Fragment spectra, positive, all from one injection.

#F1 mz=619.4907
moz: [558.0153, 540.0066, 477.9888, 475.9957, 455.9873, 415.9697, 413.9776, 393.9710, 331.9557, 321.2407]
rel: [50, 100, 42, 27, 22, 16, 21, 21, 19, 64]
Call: Ion formula probably C36H68NaO6+. This scan alone may not settle the call. Much of the strong signal is not assigned to this ion. Elutes at 288 s.

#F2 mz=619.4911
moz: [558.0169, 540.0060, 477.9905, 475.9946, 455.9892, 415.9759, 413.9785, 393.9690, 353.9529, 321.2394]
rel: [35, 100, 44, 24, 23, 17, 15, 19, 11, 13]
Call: Ion formula probably C36H68NaO6+. This scan alone may not settle the call. Much of the strong signal is not assigned to this ion. Elutes at 290 s.

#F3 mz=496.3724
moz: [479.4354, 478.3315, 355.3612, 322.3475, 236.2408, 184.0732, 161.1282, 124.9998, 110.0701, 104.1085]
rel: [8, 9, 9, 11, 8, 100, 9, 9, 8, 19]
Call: Composition C25H55NO6P+; not identified further. This scan alone may not settle the call. Elutes at 310 s.
Peak assignments: m/z 124.9998 C2H6O4P+ | m/z 184.0732 C5H15NO4P+ | m/z 322.3475 C22H44N+

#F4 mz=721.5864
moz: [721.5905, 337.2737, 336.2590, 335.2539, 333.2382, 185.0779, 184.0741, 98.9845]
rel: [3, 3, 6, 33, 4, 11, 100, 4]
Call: Ion C39H82N2O7P+, likely [M+H]+ of C39H81N2O7P; structure open. Elutes at 315 s.
Peak assignments: m/z 184.0741 C5H15NO4P+ | m/z 721.5905 C39H82N2O7P+ precursor

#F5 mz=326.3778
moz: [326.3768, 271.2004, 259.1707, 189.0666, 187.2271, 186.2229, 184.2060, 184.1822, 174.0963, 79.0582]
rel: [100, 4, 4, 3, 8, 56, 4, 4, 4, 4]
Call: Likely Didecyl-dimethylammonium, CCCCCCCCCC[N+](C)(C)CCCCCCCCCC or a close isomer (C22H48N, [M]+). Class: Organonitrogen compounds. Elutes at 316 s.
Ranked candidates for C22H48N [M]+: Didecyl-dimethylammonium, CCCCCCCCCC[N+](C)(C)CCCCCCCCCC 34% | not listed 66%
Peak assignments: m/z 184.2060 C12H26N+ | m/z 186.2229 C12H28N+ | m/z 326.3768 C22H48N+ precursor

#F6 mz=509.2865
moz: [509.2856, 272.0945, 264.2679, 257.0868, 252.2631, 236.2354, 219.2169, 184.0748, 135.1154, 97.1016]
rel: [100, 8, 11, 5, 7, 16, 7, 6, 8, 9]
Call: Low-mass fragments fit 97.1016 C7H13+. Elutes at 326 s.

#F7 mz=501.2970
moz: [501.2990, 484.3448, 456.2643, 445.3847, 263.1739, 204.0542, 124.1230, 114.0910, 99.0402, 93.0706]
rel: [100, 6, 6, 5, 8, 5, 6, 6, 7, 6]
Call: Ion formula probably C24H47NaO7P+. This ion alone may not settle the call. Elutes at 333 s.

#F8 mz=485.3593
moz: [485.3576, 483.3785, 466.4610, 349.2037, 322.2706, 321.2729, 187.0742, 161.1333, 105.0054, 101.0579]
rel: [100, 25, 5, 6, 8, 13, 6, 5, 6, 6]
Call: Ion formula probably C29H50NaO4+. This ion alone may not settle the call. Elutes at 340 s.

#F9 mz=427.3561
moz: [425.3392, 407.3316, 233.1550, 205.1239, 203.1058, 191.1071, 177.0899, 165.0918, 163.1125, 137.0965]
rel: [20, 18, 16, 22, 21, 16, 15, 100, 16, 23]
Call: Ion C29H47O2+, likely [M+H]+ of C29H46O2; structure open. Elutes at 361 s.
Ranked candidates for C29H46O2 [M+H]+: CC(C)=CCCC(C)=CCCC(C)CCCC1(C)CCc2c(C)c(O)c(C)c(C)c2O1 30% | not listed 70%
Peak assignments: m/z 137.0965 C9H13O+ | m/z 163.1125 C11H15O+ | m/z 165.0918 C10H13O2+ | m/z 191.1071 C12H15O2+ | m/z 203.1058 C13H15O2+ | m/z 205.1239 C13H17O2+ | m/z 233.1550 C15H21O2+

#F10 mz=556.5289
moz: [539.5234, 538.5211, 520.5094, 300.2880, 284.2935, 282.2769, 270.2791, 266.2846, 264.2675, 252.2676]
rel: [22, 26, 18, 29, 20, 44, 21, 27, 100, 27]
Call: Ion C34H70NO4+, likely [M+H]+ of C34H69NO4; structure open. Elutes at 370 s.
Peak assignments: m/z 252.2676 C17H34N+ | m/z 264.2675 C18H34N+ | m/z 266.2846 C18H36N+ | m/z 270.2791 C17H36NO+ | m/z 284.2935 C18H38NO+ | m/z 300.2880 C18H38NO2+ | m/z 520.5094 C34H66NO2+ (loss of 2 H2O) | m/z 538.5211 C34H68NO3+ (loss of H2O)

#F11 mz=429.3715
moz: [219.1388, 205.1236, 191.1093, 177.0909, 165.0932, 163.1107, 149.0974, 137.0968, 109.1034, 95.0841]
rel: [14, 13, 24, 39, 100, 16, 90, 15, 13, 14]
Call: Composition C29H49O2+; not identified further. Elutes at 377 s.
Peak assignments: m/z 137.0968 C9H13O+ | m/z 149.0974 C10H13O+ | m/z 177.0909 C11H13O2+ | m/z 205.1236 C13H17O2+ | m/z 219.1388 C14H19O2+

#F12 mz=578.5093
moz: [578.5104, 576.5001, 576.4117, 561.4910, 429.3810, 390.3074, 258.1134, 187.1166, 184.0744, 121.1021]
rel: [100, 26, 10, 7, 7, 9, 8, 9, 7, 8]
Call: Ion formula probably C34H69NNaO4+. This ion alone may not settle the call. Elutes at 378 s.

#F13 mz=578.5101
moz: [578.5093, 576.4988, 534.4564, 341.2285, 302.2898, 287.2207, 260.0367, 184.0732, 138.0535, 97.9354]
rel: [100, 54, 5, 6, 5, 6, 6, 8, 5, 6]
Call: Composition C34H69NNaO4+; not identified further. This ion alone may not settle the call. Elutes at 379 s.

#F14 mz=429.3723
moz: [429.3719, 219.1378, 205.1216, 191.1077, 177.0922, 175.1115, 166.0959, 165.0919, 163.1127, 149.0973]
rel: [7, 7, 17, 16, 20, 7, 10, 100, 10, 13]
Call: Ion C29H49O2+, likely [M+H]+ of C29H48O2; structure open. Class: Prenol lipids. Elutes at 393 s.
Ranked candidates for C29H48O2 [M+H]+: C=C(C)CCCC(C)CCCC(C)CCCC1(C)CCc2c(C)c(O)c(C)c(C)c2O1 30% | C=C(C)C(CCC(C)CCCC(C)C)CCC1(C)CCc2c(C)c(O)c(C)c(C)c2O1 3% | not listed 67%
Peak assignments: m/z 149.0973 C10H13O+ | m/z 163.1127 C11H15O+ | m/z 165.0919 C10H13O2+ | m/z 175.1115 C12H15O+ | m/z 177.0922 C11H13O2+ | m/z 191.1077 C12H15O2+ | m/z 205.1216 C13H17O2+ | m/z 219.1378 C14H19O2+ | m/z 429.3719 C29H49O2+ precursor

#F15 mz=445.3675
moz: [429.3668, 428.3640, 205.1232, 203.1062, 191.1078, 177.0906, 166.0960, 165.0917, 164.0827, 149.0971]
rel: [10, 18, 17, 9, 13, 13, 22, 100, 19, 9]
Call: Ion C29H49O3+, likely [M+H]+ of C29H48O3; structure open. Class: Prenol lipids. Elutes at 398 s.
Ranked candidates for C29H48O3 [M+H]+: Cc1c(C)c2c(c(C)c1O)CC(=O)C(C)(CCCC(C)CCCC(C)CCCC(C)C)O2 17% | Cc1c(C)c2c(c(C)c1O)CCC(C)(CCCC(C)CCCC(C)CCCC1(C)CO1)O2 (in silico) 6% | not listed 77%
Peak assignments: m/z 149.0971 C10H13O+ | m/z 164.0827 C10H12O2+• | m/z 165.0917 C10H13O2+ | m/z 177.0906 C11H13O2+ | m/z 191.1078 C12H15O2+ | m/z 203.1062 C13H15O2+ | m/z 205.1232 C13H17O2+ | m/z 428.3640 C29H48O2+•

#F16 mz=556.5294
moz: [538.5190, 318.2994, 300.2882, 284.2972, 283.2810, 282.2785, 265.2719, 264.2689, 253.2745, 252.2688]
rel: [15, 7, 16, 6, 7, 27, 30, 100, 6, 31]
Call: A weak lead: Cer 34:0;O3, C34H69NO4, [M+H]+. Elutes at 401 s.
Peak assignments: m/z 252.2688 C17H34N+ | m/z 264.2689 C18H34N+ | m/z 282.2785 C18H36NO+ | m/z 284.2972 C18H38NO+ | m/z 300.2882 C18H38NO2+ | m/z 318.2994 C18H40NO3+ | m/z 538.5190 C34H68NO3+ (loss of H2O)

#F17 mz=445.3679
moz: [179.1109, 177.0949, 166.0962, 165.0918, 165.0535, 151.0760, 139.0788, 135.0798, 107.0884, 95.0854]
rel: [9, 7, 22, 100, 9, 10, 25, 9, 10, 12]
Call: Ion formula probably C29H49O3+. Class: Prenol lipids. Elutes at 407 s.
Peak assignments: m/z 95.0854 C7H11+ | m/z 135.0798 C9H11O+ | m/z 151.0760 C9H11O2+ | m/z 165.0918 C10H13O2+

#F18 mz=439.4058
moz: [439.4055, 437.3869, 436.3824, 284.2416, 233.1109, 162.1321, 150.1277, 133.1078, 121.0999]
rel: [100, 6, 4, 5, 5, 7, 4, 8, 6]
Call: Ion formula probably C30H51N2+. This scan alone may not settle the call. Elutes at 424 s.

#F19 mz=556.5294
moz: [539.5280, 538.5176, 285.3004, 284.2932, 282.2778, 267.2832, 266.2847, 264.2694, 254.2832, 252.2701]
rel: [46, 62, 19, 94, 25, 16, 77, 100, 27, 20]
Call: Ion C34H70NO4+, likely [M+H]+ of C34H69NO4; structure open. Class: Sphingolipids. Elutes at 425 s.
Peak assignments: m/z 252.2701 C17H34N+ | m/z 254.2832 C17H36N+ | m/z 264.2694 C18H34N+ | m/z 266.2847 C18H36N+ | m/z 282.2778 C18H36NO+ | m/z 284.2932 C18H38NO+ | m/z 538.5176 C34H68NO3+ (loss of H2O)

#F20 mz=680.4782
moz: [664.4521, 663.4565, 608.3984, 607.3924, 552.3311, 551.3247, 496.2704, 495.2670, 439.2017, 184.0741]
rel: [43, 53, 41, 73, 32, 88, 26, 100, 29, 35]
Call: Ion formula probably C42H67NO4P+. Class: Organic phosphoric acids and derivatives. Elutes at 446 s.
Peak assignments: m/z 184.0741 C5H15NO4P+ | m/z 439.2017 C26H32O4P+ | m/z 495.2670 C30H40O4P+ | m/z 607.3924 C38H56O4P+ (loss of C4H11N) | m/z 608.3984 C38H57O4P+• | m/z 663.4565 C42H64O4P+ (loss of NH3) | m/z 664.4521 C41H63NO4P+ (loss of CH4)

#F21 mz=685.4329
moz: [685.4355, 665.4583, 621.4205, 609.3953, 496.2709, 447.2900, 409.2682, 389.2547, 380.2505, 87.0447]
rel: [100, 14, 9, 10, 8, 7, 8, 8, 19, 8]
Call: Ion formula probably C42H63NaO4P+. This ion alone may not settle the call. Elutes at 449 s.

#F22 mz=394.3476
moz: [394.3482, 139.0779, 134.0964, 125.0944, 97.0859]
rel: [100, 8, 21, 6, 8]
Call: [M+H]+ of C28H43N; a weak lead is DODPA, CC(C)(C)CC(C)(C)c1ccc(Nc2ccc(C(C)(C)CC(C)(C)C)cc2)cc1 or something close to it. Elutes at 449 s.

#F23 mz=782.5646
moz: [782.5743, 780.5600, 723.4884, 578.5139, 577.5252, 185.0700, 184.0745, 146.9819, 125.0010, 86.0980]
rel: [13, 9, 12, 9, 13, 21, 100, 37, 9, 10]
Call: Likely the lipid PC 36:4 (C44H80NO8P, [M+H]+). Elutes at 454 s.
Peak assignments: m/z 125.0010 C2H6O4P+ | m/z 184.0745 C5H15NO4P+ | m/z 577.5252 C40H67NO+• | m/z 578.5139 C36H68NO4+ | m/z 782.5743 C44H81NO8P+ precursor

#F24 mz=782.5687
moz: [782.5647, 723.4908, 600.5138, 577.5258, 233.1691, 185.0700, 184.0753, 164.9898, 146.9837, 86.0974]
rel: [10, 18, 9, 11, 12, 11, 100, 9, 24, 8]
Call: Likely the lipid PC 36:4 (C44H80NO8P, [M+H]+). Elutes at 457 s.
Peak assignments: m/z 86.0974 C5H12N+ | m/z 146.9837 C4H4O4P+ | m/z 184.0753 C12H10NO+ | m/z 577.5258 C40H67NO+• | m/z 782.5647 C44H81NO8P+ precursor

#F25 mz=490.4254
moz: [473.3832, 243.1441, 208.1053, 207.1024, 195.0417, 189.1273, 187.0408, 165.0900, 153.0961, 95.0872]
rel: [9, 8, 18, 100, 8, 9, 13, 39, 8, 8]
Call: alpha-TOCHOPHERYL ACETATE, CC(=O)Oc1c(C)c(C)c2c(c1C)CCC(C)(CCCC(C)CCCC(C)CCCC(C)C)O2 or a close isomer (C31H52O3, [M+NH4]+). Class: Prenol lipids. This scan alone may not settle the call. Elutes at 459 s.
Ranked candidates for C31H52O3 [M+NH4]+: alpha-TOCHOPHERYL ACETATE, CC(=O)Oc1c(C)c(C)c2c(c1C)CCC(C)(CCCC(C)CCCC(C)CCCC(C)C)O2 25% | CC(=O)Oc1c(C)c(C)c2c(c1C)CCC(C)(CCCCC(C)CCCC(C)CCC(C)C)O2 10% | CCCCCCCCCCCCCCCCC1(C)CCc2c(C)c(OC(C)=O)c(C)c(C)c2O1 10% | CCC(CCCC(C)CCCC(C)C)CCC1(C)CCc2c(C)c(OC(C)=O)c(C)c(C)c2O1 6% | CCC(C)CCCC(C)CCCC(C)CCC1(C)CCc2c(C)c(OC(C)=O)c(C)c(C)c2O1 5% | not listed 44%
Peak assignments: m/z 189.1273 C13H17O+ | m/z 207.1024 C12H15O3+

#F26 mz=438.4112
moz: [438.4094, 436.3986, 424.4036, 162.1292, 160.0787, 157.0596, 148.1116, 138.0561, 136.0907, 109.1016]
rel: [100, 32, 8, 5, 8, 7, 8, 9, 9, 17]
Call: Low-mass fragments fit 138.0561 C7H8NO2+, 109.1016 C8H13+. Elutes at 459 s.

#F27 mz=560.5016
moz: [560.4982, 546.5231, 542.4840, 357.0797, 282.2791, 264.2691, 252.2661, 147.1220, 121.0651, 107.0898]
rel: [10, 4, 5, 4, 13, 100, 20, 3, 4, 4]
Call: A weak lead: Cer 36:4;O2, C36H65NO3, [M+H]+. This scan alone may not settle the call. Elutes at 459 s.
Peak assignments: m/z 264.2691 C18H34N+ | m/z 282.2791 C18H36NO+ | m/z 560.4982 C36H66NO3+ precursor

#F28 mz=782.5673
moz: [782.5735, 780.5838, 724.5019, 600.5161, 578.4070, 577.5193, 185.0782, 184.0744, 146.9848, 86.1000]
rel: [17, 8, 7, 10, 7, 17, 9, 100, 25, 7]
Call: Likely the lipid PC 36:4 (C44H80NO8P, [M+H]+). Elutes at 460 s.
Peak assignments: m/z 146.9848 C4H4O4P+ | m/z 184.0744 C5H15NO4P+ | m/z 577.5193 C37H69O4+ | m/z 782.5735 C44H81NO8P+ precursor

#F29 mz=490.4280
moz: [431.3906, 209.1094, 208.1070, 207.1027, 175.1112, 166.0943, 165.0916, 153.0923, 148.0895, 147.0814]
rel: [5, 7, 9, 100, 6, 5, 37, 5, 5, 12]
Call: Ion formula probably C31H56NO3+. This scan alone may not settle the call. Elutes at 461 s.
Ranked candidates for C31H52O3 [M+NH4]+: alpha-TOCHOPHERYL ACETATE, CC(=O)Oc1c(C)c(C)c2c(c1C)CCC(C)(CCCC(C)CCCC(C)CCCC(C)C)O2 18% | not listed 82%
Peak assignments: m/z 147.0814 C10H11O+ | m/z 153.0923 C9H13O2+ | m/z 165.0916 C10H13O2+ | m/z 175.1112 C12H15O+ | m/z 207.1027 C12H15O3+ | m/z 431.3906 C29H51O2+ (loss of C2H5NO)

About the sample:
Species: Mus musculus
Instrument: impact
Material: feces
Genotype: ApoE knockout
Dataset: ApoE-Knockout Mice Hypoxia Antibiotics
